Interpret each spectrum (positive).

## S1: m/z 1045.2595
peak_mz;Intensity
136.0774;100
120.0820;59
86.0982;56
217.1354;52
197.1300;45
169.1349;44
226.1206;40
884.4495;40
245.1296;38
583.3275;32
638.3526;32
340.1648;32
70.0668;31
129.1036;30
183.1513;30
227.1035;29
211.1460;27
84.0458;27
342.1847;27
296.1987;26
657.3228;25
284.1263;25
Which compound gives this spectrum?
Fragments with one fitting formula: 136.0774 C8H10NO+, 120.0820 C8H10N+, 86.0982 C5H12N+, 84.0458 C4H6NO+, 70.0668 C4H8N+. No formula scored well. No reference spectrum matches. tR 5.2 min.

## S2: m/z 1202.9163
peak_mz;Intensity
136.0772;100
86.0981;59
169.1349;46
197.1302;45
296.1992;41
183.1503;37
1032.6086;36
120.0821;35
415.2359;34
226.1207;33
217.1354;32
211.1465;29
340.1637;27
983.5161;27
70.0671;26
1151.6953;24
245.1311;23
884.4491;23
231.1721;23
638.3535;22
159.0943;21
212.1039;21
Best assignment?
Fragments with one fitting formula: 136.0772 C8H10NO+, 120.0821 C8H10N+, 86.0981 C5H12N+. No formula scored well. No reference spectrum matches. tR 5.2 min.

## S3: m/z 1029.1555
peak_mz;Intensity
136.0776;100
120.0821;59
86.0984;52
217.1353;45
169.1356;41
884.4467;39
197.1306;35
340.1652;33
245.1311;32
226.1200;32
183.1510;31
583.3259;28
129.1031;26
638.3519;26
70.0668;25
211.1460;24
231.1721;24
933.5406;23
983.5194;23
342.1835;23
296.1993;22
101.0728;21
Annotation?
Fragments with one fitting formula: 169.1356 C9H17N2O+, 136.0776 C8H10NO+, 120.0821 C8H10N+, 101.0728 C4H9N2O+. No formula scored well. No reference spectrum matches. tR 5.2 min.

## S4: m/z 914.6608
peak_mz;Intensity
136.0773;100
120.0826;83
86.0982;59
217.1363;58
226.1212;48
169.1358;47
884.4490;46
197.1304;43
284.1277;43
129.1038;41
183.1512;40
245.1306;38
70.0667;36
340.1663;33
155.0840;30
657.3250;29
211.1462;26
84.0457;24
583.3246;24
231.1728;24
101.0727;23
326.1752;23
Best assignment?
Fragments with one fitting formula: 169.1358 C9H17N2O+, 136.0773 C8H10NO+, 129.1038 C6H13N2O+, 120.0826 C8H10N+, 101.0727 C4H9N2O+, 86.0982 C5H12N+, 84.0457 C4H6NO+, 70.0667 C4H8N+. No formula scored well. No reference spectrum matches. tR 5.3 min.

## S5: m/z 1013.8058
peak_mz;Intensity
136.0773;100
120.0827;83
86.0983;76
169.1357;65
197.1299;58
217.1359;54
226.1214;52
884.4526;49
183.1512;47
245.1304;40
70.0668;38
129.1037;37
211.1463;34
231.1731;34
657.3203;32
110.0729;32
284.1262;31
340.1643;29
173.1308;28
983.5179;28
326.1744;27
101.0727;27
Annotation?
Fragments with one fitting formula: 169.1357 C9H17N2O+, 136.0773 C8H10NO+, 129.1037 C6H13N2O+, 120.0827 C8H10N+, 101.0727 C4H9N2O+, 86.0983 C5H12N+, 70.0668 C4H8N+. No formula scored well. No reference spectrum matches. tR 5.3 min.

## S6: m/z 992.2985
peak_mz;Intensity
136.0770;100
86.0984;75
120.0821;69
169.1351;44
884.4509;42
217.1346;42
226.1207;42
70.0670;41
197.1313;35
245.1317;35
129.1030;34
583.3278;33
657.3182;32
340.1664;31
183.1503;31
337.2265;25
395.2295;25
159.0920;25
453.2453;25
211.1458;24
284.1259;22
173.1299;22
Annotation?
Fragments with one fitting formula: 120.0821 C8H10N+. No formula scored well. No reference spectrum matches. tR 5.3 min.

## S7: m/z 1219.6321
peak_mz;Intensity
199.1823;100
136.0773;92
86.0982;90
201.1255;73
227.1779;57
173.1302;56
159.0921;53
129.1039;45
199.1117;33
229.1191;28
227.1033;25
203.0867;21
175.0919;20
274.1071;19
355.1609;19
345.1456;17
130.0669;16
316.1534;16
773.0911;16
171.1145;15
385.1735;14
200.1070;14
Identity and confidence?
Fragments with one fitting formula: 136.0773 C8H10NO+, 130.0669 C9H8N+, 129.1039 C6H13N2O+, 86.0982 C5H12N+. No formula scored well. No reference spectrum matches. tR 5.6 min.

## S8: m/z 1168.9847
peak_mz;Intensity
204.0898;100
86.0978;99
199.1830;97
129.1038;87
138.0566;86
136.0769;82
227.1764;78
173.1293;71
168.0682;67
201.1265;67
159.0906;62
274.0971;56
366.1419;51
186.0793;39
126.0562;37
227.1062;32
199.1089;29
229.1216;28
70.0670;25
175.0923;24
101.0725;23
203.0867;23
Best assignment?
Fragments with one fitting formula: 138.0566 C7H8NO2+, 129.1038 C6H13N2O+, 101.0725 C4H9N2O+, 86.0978 C5H12N+. No formula scored well. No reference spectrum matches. tR 5.7 min.

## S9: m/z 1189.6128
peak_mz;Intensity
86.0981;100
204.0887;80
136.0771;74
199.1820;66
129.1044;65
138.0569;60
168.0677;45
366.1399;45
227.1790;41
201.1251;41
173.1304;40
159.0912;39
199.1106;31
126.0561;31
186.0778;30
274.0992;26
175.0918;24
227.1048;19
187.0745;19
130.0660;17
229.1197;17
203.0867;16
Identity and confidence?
Fragments with one fitting formula: 168.0677 C8H10NO3+, 138.0569 C7H8NO2+, 130.0660 C9H8N+, 129.1044 C6H13N2O+, 86.0981 C5H12N+. No formula scored well. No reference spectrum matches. tR 5.8 min.

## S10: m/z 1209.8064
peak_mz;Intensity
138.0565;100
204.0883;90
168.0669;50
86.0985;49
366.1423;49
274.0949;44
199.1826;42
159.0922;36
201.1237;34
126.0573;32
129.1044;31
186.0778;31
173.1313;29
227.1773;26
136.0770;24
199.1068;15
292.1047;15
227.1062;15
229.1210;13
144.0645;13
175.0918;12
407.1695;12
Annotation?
Fragments with one fitting formula: 138.0565 C7H8NO2+, 129.1044 C6H13N2O+. No formula scored well. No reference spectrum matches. tR 6.0 min.

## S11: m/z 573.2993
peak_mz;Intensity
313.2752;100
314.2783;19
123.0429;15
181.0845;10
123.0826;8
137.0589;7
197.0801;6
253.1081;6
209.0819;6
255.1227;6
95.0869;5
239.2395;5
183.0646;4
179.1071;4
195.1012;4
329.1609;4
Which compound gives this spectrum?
Tentative composition C23H41N8O9+. The call may need more than this one scan. (p = 0.67). tR 6.7 min.
Annotated peaks: 255.1227 = C9H15N6O3+; 239.2395 = C16H31O+; 209.0819 = C11H13O4+; 197.0801 = C6H9N6O2+; 195.1012 = C7H11N6O+; 95.0869 = C7H11+

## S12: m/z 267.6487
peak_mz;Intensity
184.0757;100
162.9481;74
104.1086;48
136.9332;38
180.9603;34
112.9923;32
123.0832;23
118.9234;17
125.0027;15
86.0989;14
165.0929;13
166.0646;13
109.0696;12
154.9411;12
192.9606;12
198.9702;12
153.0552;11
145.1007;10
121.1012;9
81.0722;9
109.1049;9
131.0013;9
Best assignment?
No formula scored well. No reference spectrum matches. tR 7.0 min.

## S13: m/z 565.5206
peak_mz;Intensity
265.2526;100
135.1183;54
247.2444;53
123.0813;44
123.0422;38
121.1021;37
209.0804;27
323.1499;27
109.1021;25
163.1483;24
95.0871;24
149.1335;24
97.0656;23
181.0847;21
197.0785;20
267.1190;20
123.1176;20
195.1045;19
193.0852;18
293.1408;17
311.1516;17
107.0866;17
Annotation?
Tentative composition C36H69O4+. tR 8.9 min.

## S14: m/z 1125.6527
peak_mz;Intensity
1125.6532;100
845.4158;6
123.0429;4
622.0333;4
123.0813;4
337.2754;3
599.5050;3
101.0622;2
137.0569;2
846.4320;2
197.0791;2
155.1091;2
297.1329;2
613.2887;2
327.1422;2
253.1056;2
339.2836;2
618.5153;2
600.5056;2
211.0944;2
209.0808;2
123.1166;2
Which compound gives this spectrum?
No formula scored well. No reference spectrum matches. tR 9.7 min.

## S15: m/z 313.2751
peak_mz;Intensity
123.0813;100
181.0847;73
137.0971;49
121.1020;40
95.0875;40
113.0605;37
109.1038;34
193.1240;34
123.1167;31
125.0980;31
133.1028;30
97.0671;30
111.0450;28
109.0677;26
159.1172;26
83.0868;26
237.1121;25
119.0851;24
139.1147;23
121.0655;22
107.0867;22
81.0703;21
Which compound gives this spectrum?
Likely formula C19H36O3 ([M+H]+, ion C19H37O3+). (p = 0.81). tR 10.5 min.
Annotated peaks: 159.1172 = C12H15+; 137.0971 = C9H13O+; 133.1028 = C10H13+; 125.0980 = C8H13O+; 121.1020 = C9H13+; 121.0655 = C8H9O+; 113.0605 = C6H9O2+; 111.0450 = C6H7O2+; 107.0867 = C8H11+; 83.0868 = C6H11+; 81.0703 = C6H9+

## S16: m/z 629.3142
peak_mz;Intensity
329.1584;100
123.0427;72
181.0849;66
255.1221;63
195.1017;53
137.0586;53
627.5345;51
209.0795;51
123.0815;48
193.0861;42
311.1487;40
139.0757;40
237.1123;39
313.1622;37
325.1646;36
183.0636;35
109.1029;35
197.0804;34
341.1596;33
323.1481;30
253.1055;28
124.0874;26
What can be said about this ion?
Fragments with one fitting formula: 124.0874 C6H10N3+, 109.1029 C8H13+. Ranked ion formulas (unconfirmed): C29H50NaO13+ (95% of fragment height). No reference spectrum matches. tR 10.7 min.

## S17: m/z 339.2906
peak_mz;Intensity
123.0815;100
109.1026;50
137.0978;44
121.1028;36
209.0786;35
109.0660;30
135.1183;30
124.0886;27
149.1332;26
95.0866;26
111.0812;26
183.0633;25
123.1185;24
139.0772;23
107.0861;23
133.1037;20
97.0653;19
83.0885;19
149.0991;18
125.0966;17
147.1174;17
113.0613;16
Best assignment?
Tentative composition C21H39O3+. (p = 0.79). tR 10.9 min.
Annotated peaks: 149.1332 = C11H17+; 147.1174 = C11H15+; 139.0772 = C8H11O2+; 137.0978 = C9H13O+; 135.1183 = C10H15+; 125.0966 = C8H13O+; 123.1185 = C9H15+; 121.1028 = C9H13+; 113.0613 = C6H9O2+; 111.0812 = C7H11O+; 109.1026 = C8H13+; 109.0660 = C7H9O+; 107.0861 = C8H11+; 97.0653 = C6H9O+; 95.0866 = C7H11+

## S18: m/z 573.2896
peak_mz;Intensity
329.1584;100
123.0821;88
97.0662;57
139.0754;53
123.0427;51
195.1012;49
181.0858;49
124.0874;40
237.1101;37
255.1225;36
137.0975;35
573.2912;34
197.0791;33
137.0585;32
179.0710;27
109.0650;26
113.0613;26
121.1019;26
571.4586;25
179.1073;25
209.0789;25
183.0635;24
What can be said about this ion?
Fragments with one fitting formula: 121.1019 C9H13+, 113.0613 C6H9O2+, 97.0662 C6H9O+. No formula scored well. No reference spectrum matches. tR 11.3 min.

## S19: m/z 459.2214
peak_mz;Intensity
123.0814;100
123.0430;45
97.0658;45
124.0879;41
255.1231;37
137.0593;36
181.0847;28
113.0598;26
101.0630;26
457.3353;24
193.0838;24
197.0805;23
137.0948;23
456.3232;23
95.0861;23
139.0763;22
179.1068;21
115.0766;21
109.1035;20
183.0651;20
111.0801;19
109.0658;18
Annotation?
Fragments with one fitting formula: 95.0861 C7H11+. Ranked ion formulas (unconfirmed): C20H36NaO10+ (82% of fragment height). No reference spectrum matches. tR 11.3 min.

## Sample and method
Source given for the study: food metagenome
MS platform: maXis
Material: food and beverage
Extract: ethanol
Method: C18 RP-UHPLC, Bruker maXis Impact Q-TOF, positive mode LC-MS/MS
Study: Global Foodomics dataset 3500
Keywords: food
MassIVE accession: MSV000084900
